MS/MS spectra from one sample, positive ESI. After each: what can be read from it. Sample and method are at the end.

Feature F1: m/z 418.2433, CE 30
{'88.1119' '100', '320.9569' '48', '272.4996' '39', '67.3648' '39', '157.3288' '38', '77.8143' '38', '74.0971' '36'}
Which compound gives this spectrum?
Tentative composition C20H36NO8+. Another ion of the same compound would help confirm this. Some main peaks are unassigned, so the spectrum may be mixed. The spectrum may be mixed. Retention 27.2 min.

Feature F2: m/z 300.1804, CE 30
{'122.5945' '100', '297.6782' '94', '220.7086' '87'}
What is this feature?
Tentative composition C15H26NO5+. This scan alone may not settle the call. Some main peaks are unassigned, so the spectrum may be mixed. Retention 27.2 min.

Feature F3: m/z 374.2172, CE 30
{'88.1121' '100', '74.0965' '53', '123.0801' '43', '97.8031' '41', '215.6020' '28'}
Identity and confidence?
Tentative composition C18H32NO7+. This scan alone may not settle the call. The spectrum may be mixed. Retention 27.2 min.
Annotated peaks: 74.0965: C4H12N+; 88.1121: C5H14N+; 123.0801: C8H11O+

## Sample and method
Organism: Caenorhabditis elegans
MS platform: Thermo Orbitrap ID-X Tribrid
Run details: material: whole worms (day 1 adults); genotype: osm-8(dr170) ptr-23(dr180) double mutant; time: day 1 adult; method: positive mode lipidomics, C18; medium: NGM plates with OP50, 51 mM NaCl; chromatography: Reversed phase; Thermo Accucore Vanquish C18+ UHPLC (100 x 2.1mm, 1.5um)
Data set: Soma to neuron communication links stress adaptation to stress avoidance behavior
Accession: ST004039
